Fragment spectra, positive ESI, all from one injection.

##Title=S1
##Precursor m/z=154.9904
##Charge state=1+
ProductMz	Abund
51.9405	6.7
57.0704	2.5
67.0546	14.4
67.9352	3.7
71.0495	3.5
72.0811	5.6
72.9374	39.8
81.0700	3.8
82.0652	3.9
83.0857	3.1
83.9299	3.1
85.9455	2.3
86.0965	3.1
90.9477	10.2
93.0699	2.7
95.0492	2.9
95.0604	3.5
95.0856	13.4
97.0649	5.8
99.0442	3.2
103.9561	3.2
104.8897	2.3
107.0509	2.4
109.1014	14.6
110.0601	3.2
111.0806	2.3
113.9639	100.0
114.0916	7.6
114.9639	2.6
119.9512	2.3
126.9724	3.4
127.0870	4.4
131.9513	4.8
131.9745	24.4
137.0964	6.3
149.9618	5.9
Probably not a sample metabolite as such: iron adduct ion, FeC4H7N2O+. RT = 198 s

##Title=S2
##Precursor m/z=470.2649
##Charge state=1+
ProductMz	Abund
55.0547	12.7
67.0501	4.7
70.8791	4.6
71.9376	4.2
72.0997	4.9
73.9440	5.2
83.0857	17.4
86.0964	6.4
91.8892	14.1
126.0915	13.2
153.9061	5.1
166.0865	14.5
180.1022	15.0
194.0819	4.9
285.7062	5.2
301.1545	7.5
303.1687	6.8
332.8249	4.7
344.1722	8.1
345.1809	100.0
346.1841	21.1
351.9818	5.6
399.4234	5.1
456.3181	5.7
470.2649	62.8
Tentative composition C26H36N3O5+. Possibly formed in the source. RT = 195 s.
Assigned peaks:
- m/z 470.2649 precursor
- m/z 345.1809 C19H25N2O4+
- m/z 301.1545 C17H21N2O3+
- m/z 194.0819 C10H12NO3+
- m/z 180.1022 C10H14NO2+
- m/z 166.0865 C9H12NO2+
- m/z 126.0915 C7H12NO+
- m/z 86.0964 C5H12N+
- m/z 83.0857 C6H11+
- m/z 55.0547 C4H7+

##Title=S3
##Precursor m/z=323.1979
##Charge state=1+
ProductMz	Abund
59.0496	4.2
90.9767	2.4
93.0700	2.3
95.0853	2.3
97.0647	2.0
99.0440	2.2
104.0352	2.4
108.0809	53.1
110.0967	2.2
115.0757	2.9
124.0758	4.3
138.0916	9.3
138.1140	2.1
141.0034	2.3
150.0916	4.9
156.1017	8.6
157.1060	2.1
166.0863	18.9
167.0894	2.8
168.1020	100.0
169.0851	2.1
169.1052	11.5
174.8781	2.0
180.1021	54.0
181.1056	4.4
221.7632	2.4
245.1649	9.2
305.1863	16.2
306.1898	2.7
Tentative composition C17H27N2O4+. RT = 189 s.
Assigned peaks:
- m/z 305.1863 C17H25N2O3+
- m/z 245.1649 C15H21N2O+
- m/z 180.1021 C10H14NO2+
- m/z 168.1020 C9H14NO2+
- m/z 166.0863 C9H12NO2+
- m/z 156.1017 C8H14NO2+
- m/z 150.0916 C9H12NO+
- m/z 138.0916 C8H12NO+
- m/z 124.0758 C7H10NO+
- m/z 108.0809 C7H10N+
- m/z 59.0496 C3H7O+

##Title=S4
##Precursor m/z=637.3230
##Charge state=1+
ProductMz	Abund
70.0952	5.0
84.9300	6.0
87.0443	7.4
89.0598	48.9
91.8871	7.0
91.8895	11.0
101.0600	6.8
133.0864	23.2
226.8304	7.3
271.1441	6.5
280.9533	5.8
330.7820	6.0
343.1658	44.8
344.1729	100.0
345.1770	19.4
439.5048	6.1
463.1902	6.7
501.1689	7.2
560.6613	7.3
Low-mass fragments fit 133.0864 C6H13O3+, 101.0600 C5H9O2+, 89.0598 C4H9O2+, 87.0443 C4H7O2+. Possible markers: 133.0864 (polyethylene glycol unit), 89.0598 (polyethylene glycol unit). RT = 191 s

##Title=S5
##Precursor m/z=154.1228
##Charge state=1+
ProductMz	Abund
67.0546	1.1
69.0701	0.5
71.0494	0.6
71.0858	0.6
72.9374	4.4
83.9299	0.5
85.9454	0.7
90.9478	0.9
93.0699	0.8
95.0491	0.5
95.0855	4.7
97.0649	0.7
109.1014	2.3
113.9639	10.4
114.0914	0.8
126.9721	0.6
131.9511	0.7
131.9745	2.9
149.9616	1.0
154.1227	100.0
Likely inorganic or metal-containing ion. RT = 186 s

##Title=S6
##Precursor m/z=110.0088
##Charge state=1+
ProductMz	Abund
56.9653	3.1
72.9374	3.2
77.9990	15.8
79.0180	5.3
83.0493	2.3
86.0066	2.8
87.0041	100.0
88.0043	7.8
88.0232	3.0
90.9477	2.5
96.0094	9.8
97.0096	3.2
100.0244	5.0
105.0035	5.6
Probably not a sample metabolite as such: magnesium adduct ion, MgC3H4NO2+. RT = 197 s

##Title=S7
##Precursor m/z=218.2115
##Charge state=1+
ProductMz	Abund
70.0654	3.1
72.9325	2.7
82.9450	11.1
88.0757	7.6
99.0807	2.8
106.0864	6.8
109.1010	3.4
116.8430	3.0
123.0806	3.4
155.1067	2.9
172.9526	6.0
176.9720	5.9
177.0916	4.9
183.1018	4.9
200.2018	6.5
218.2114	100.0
Composition C12H28NO2+; not identified further. RT = 186 s

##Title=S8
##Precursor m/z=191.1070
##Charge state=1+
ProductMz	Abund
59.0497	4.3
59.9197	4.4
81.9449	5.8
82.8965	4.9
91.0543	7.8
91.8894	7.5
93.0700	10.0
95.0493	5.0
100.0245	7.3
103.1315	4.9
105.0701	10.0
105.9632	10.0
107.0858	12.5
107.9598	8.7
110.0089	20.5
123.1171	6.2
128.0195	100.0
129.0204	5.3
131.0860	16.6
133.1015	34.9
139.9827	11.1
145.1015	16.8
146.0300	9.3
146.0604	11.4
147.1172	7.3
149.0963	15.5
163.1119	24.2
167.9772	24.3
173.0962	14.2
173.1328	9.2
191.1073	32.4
Composition C12H15O2+; not identified further. Possibly formed in the source. Much of the strong signal is not assigned to this ion. RT = 194 s

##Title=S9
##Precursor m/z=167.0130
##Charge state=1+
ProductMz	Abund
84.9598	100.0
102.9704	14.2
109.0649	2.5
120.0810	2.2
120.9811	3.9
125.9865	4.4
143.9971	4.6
Likely inorganic or metal-containing ion. RT = 197 s

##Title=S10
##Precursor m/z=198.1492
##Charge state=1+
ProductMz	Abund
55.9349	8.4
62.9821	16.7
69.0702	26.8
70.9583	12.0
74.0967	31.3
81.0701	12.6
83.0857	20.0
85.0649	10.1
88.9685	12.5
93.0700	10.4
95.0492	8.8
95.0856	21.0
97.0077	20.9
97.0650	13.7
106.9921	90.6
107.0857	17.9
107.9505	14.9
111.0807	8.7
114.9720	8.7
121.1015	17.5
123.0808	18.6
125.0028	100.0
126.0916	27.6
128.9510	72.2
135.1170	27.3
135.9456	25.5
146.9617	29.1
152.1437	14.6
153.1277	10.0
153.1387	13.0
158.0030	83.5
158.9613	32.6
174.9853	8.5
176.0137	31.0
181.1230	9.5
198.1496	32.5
Composition C11H20NO2+; not identified further. Another ion of the same compound would help confirm this. Much of the strong signal is not assigned to this ion. RT = 196 s

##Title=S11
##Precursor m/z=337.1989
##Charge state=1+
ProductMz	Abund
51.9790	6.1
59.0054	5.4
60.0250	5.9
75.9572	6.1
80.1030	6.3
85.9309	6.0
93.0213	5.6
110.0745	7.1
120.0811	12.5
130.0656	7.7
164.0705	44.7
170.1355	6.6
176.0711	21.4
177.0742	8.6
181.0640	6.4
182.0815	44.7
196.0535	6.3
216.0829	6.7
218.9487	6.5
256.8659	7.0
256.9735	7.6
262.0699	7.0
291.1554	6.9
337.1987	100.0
Low-mass fragments fit 130.0656 C9H8N+, 120.0811 C8H10N+. Possible markers: 130.0656 (indole methylene), 120.0811 (phenylalanine immonium). RT = 190 s

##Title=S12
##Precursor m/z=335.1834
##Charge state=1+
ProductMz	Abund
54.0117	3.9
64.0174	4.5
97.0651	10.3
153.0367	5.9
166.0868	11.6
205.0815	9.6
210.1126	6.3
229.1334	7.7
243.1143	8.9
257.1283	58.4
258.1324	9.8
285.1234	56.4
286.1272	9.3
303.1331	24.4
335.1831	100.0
Composition C17H28NaO5+; not identified further. Another ion of the same compound would help confirm this. Much of the strong signal is not assigned to this ion. RT = 197 s

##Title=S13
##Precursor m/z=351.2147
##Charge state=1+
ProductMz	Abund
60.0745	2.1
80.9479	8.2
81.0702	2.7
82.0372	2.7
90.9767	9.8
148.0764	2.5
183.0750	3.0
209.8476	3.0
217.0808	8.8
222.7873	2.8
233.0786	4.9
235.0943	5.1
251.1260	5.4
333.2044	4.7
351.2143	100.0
Tentative composition C18H32NaO5+. A better scan would help confirm this. RT = 194 s

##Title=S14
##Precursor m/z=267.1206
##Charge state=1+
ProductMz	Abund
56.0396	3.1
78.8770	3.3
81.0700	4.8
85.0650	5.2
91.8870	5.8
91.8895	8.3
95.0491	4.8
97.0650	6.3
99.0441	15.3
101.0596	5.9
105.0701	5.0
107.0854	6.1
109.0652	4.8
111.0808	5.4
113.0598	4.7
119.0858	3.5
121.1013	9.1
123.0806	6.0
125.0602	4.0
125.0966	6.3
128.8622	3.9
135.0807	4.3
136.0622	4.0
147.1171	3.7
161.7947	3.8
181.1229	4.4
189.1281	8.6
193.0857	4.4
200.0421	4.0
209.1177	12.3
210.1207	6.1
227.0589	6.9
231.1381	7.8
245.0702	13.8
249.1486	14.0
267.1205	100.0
C12H20NaO5+; most likely C12H20O5 as [M+Na]+. No structure assigned. A better scan would help confirm this. RT = 187 s.
Assigned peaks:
- m/z 267.1205 precursor
- m/z 209.1177 C12H17O3+
- m/z 193.0857 C11H13O3+
- m/z 181.1229 C11H17O2+
- m/z 147.1171 C11H15+
- m/z 135.0807 C9H11O+
- m/z 125.0966 C8H13O+
- m/z 125.0602 C7H9O2+
- m/z 123.0806 C8H11O+
- m/z 121.1013 C9H13+
- m/z 119.0858 C9H11+
- m/z 113.0598 C6H9O2+
- m/z 111.0808 C7H11O+
- m/z 109.0652 C7H9O+
- m/z 107.0854 C8H11+
- m/z 105.0701 C8H9+
- m/z 101.0596 C5H9O2+
- m/z 99.0441 C5H7O2+
- m/z 97.0650 C6H9O+
- m/z 95.0491 C6H7O+
- m/z 85.0650 C5H9O+
- m/z 81.0700 C6H9+

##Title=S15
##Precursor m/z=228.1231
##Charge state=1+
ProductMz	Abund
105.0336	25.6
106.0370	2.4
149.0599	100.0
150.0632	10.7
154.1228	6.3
Likely 2-(2-Hydroxyethoxy)ethyl benzoate, O=C(OCCOCCO)c1ccccc1 (C11H14O4, [M+NH4]+). Class: Benzene and substituted derivatives. RT = 193 s.
Assigned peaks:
- m/z 154.1228 C9H16NO+
- m/z 149.0599 C9H9O2+ (*CCOC(=O)c1ccccc1)
- m/z 105.0336 C7H5O+ benzoyl
Ranked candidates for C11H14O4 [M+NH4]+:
- 0.82 2-(2-Hydroxyethoxy)ethyl benzoate, O=C(OCCOCCO)c1ccccc1
- 0.18 not listed

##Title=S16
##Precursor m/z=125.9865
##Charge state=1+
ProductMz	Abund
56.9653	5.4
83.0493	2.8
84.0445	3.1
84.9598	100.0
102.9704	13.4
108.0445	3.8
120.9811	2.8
Probably not a sample metabolite as such: calcium adduct ion, CaC3H4NO2+. RT = 196 s

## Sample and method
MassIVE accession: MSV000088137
